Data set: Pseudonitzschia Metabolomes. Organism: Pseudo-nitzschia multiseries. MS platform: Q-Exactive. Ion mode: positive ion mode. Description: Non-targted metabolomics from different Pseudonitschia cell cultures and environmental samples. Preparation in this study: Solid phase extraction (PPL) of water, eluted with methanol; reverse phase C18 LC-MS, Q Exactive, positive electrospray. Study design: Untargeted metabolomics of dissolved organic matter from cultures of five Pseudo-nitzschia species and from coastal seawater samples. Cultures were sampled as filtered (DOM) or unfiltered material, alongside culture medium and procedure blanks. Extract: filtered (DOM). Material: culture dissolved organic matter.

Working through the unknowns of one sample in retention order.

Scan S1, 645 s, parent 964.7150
81.0703|4 [C6H9+]
83.0860|1
87.0442|8 [C4H7O2+]
91.0547|1
97.0649|6 [C6H9O+]
99.0805|16 [C6H11O+]
101.0962|10 [C6H13O+]
115.0755|31 [C6H11O2+]
117.0911|100 [C6H13O2+]
157.1224|7 [C9H17O2+]
159.1385|4
175.1331|41 [C9H19O3+]
177.1985|1
186.9225|1
233.1750|15 [C12H25O4+]
291.2166|2
347.2750|2
447.3458|12
448.3500|4
467.3161|2
588.3347|1
Assignment: Tentatively CC(O)COC(C)COC(C)COC(C)COC(C)COC(C)COC(C)COC(C)COC(C)COC(C)COC(C)COC(C)COC(C)COC(C)COC(C)COC(C)CO (C48H98O17, [M+NH4]+). Likely class: Organooxygen compounds. Confidence 0.70.
Candidates for C48H98O17 [M+NH4]+, with the chance of each: 0.70 CC(O)COC(C)COC(C)COC(C)COC(C)COC(C)COC(C)COC(C)COC(C)COC(C)COC(C)COC(C)COC(C)COC(C)COC(C)COC(C)CO | 0.09 OCCCOCCCOCCCOCCCOCCCOCCCOCCCOCCCOCCCOCCCOCCCOCCCOCCCOCCCOCCCOCCCO | 0.21 something else

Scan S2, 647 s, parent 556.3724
89.0598|8
133.0861|6
177.1120|2
190.1590|4 [C13H20N+]
216.0996|2
218.1546|3 [C14H20NO+]
234.1490|2 [C14H20NO2+]
236.1648|13 [C14H22NO2+]
264.1581|2
274.1421|2
286.1426|2 [C15H21NNaO3+]
335.2328|4 [C19H31N2O3+]
346.1631|3 [C17H25NNaO5+]
357.2156|9 [C19H30N2NaO3+]
371.2283|3
389.2512|2
447.3576|5
469.3406|39 [C27H46N2NaO3+ (C3H5NO2 lost)]
479.3462|2
496.3556|4 [C30H46N3O3+ (H5NaO2 lost)]
529.3618|51 [C29H50N2NaO5+ (HCN lost)]
556.3741|100 [C30H51N3NaO5+ precursor]
Assignment: Ion C30H51N3NaO5+, likely [M+Na]+ of C30H51N3O5; structure open. Confidence 0.77.

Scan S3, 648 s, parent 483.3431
85.1014|16 [C6H13+]
87.0443|16 [C4H7O2+]
89.0599|61
115.0755|13 [C6H11O2+]
117.0912|20 [C6H13O2+]
121.1014|14 [C9H13+]
133.0862|42
190.1230|17 [C12H16NO+]
220.0975|44 [C12H14NO3+]
234.1120|23 [C13H16NO3+]
236.1282|42 [C13H18NO3+]
248.1647|20 [C15H22NO2+]
254.1391|31 [C13H20NO4+]
262.1073|81 [C14H16NO4+]
268.1540|23 [C14H22NO4+]
276.1595|42
280.1180|24
283.1756|14
292.1913|15 [C17H26NO3+]
294.1698|100 [C16H24NO4+]
336.1806|21
466.3839|29
Assignment: Ion formula probably C26H47N2O6+. Confidence 0.63.

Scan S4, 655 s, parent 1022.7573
75.0442|1
81.0701|5 [C6H9+]
87.0443|10 [C4H7O2+]
97.0649|7 [C6H9O+]
99.0806|11 [C6H11O+]
101.0963|10 [C6H13O+]
115.0756|31 [C6H11O2+]
117.0912|100 [C6H13O2+]
157.1227|7 [C9H17O2+]
159.1382|5 [C9H19O2+]
173.1176|2
175.1332|39 [C9H19O3+]
233.1751|13 [C12H25O4+]
291.2171|2
447.3477|10 [C28H47O4+]
448.3513|5
Assignment: Tentatively CC(O)COC(C)COC(C)COC(C)COC(C)COC(C)COC(C)COC(C)COC(C)COC(C)COC(C)COC(C)COC(C)COC(C)COC(C)COC(C)COC(C)CO (C51H104O18, [M+NH4]+). Confidence 0.61.
Candidates for C51H104O18 [M+NH4]+, with the chance of each: 0.61 CC(O)COC(C)COC(C)COC(C)COC(C)COC(C)COC(C)COC(C)COC(C)COC(C)COC(C)COC(C)COC(C)COC(C)COC(C)COC(C)COC(C)CO | 0.39 something else

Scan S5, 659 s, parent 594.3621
93.0702|3
121.0649|4
137.0600|9 [C8H9O2+]
154.0865|7 [C8H12NO2+]
172.0968|3
182.0816|5 [C9H12NO3+]
183.0655|11 [C9H11O4+]
200.0922|5 [C9H14NO4+]
238.1438|5 [C13H20NO3+]
266.2118|3
284.1494|32 [C14H22NO5+]
306.1538|3
340.2125|32 [C18H30NO5+]
362.1956|4 [C18H29NNaO5+]
396.2754|7 [C22H38NO5+]
400.2308|5 [C18H35NNaO7+]
422.2157|5 [C20H33NNaO7+]
452.3385|16 [C26H46NO5+]
474.3217|8 [C28H44NO5+]
512.3591|26 [C28H50NO7+ (C2H3NaO2 lost)]
534.3410|100 [C28H49NNaO7+ (C2H4O2 lost)]
594.3632|86 [C30H53NNaO9+ precursor]
Assignment: Ion C30H53NNaO9+, likely [M+Na]+ of C30H53NO9; structure open. Confidence 0.89.

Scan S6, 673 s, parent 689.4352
165.1394|5 [C10H17N2+]
231.1507|5
249.1602|13 [C14H21N2O2+]
260.1279|5 [C15H18NO3+]
277.1548|10 [C15H21N2O3+]
278.1396|5 [C15H20NO4+]
295.1654|5 [C15H23N2O4+]
305.2233|7
333.2180|7 [C19H29N2O3+]
337.2031|5
351.2296|3
379.2241|7
435.2862|27
457.2679|3 [C24H38N2NaO5+]
473.3000|5
495.3109|6
517.2875|6 [C26H42N2NaO7+]
547.4135|3 [C35H56NaO3+]
569.3938|10
607.4323|16
629.4152|66 [C34H58N2NaO7+ (C2H4O2 lost)]
689.4342|100 [C36H62N2NaO9+ precursor]
Assignment: Ion formula probably C36H62N2NaO9+. Confidence 0.57.

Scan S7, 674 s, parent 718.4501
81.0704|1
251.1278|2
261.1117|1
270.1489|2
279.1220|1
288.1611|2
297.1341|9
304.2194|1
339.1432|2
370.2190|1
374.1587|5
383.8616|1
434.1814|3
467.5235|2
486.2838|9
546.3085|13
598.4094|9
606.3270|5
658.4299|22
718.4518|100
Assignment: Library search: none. No confident formula. Mass differences fit C2H4O2 to 658.4299. Low-mass fragments fit 81.0704 C6H9+.

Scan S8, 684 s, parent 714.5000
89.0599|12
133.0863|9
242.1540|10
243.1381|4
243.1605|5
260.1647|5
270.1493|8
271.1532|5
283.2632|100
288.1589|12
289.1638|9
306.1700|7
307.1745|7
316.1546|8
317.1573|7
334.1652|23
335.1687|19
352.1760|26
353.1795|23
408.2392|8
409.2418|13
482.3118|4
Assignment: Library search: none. No confident formula. Low-mass fragments fit 133.0863 C6H13O3+, 89.0599 C4H9O2+.

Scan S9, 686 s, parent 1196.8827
75.0445|2
79.0547|2
81.0701|9 [C6H9+]
83.0858|2
87.0443|16 [C4H7O2+]
87.0806|1
97.0649|11 [C6H9O+]
99.0806|21 [C6H11O+]
101.0964|10 [C6H13O+]
115.0755|39 [C6H11O2+]
117.0912|100 [C6H13O2+]
157.1226|10 [C9H17O2+]
159.1384|6 [C9H19O2+]
173.1179|2
175.1332|35 [C9H19O3+]
215.1648|1
233.1750|12 [C12H25O4+]
447.3481|14 [C28H47O4+]
448.3520|4
568.5810|1
Assignment: Tentatively CC(O)COC(C)COC(C)COC(C)COC(C)COC(C)COC(C)COC(C)COC(C)COC(C)COC(C)COC(C)COC(C)COC(C)COC(C)COC(C)COC(C)COC(C)COC(C)COC(C)CO (C60H122O21, [M+NH4]+). Confidence 0.66.
Candidates for C60H122O21 [M+NH4]+, with the chance of each: 0.66 CC(O)COC(C)COC(C)COC(C)COC(C)COC(C)COC(C)COC(C)COC(C)COC(C)COC(C)COC(C)COC(C)COC(C)COC(C)COC(C)COC(C)COC(C)COC(C)COC(C)CO | 0.34 something else

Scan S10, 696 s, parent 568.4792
83.0859|4
85.1014|100 [C6H13+]
87.0442|8 [C4H7O2+]
87.0808|13 [C5H11O+]
89.0598|65
97.1014|30 [C7H13+]
99.1171|8 [C7H15+]
111.1172|14 [C8H15+]
113.1326|8 [C8H17+]
117.0911|26 [C6H13O2+]
133.0865|8
169.1955|12 [C12H25+]
175.1333|22 [C9H19O3+]
191.1286|5 [C9H19O4+]
213.2217|19 [C14H29O+]
257.2474|16 [C16H33O2+]
266.1384|4
301.2734|50 [C18H37O3+]
359.3140|4
392.2445|7
438.2855|6
447.3470|13
Assignment: Tentatively CCCCCCCCCCCCOCC(C)OCC(C)OCC(C)OCC(C)OCCOCCOCCO or a related isomer (C30H62O8, [M+NH4]+). Likely class: Organooxygen compounds. Confidence 0.52.

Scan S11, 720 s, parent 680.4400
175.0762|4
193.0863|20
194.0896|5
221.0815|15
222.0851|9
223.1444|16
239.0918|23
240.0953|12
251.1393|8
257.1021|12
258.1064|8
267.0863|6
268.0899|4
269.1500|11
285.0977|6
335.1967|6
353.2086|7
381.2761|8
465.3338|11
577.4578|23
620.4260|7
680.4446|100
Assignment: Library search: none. No confident formula.

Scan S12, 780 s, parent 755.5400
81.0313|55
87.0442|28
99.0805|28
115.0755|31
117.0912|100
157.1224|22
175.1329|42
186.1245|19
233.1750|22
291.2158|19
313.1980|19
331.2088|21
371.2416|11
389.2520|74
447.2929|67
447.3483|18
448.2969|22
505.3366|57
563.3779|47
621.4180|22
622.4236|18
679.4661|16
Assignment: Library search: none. No confident formula. Low-mass fragments fit 157.1224 C9H17O2+, 117.0912 C6H13O2+, 115.0755 C6H11O2+, 99.0805 C6H11O+, 87.0442 C4H7O2+.

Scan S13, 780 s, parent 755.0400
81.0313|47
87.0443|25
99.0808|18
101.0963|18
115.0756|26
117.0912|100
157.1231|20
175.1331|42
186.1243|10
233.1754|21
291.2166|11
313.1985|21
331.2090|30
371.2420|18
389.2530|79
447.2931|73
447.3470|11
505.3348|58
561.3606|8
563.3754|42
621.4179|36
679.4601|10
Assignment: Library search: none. No confident formula. Low-mass fragments fit 157.1231 C9H17O2+, 117.0912 C6H13O2+, 115.0756 C6H11O2+, 101.0963 C6H13O+, 99.0808 C6H11O+, 87.0443 C4H7O2+.
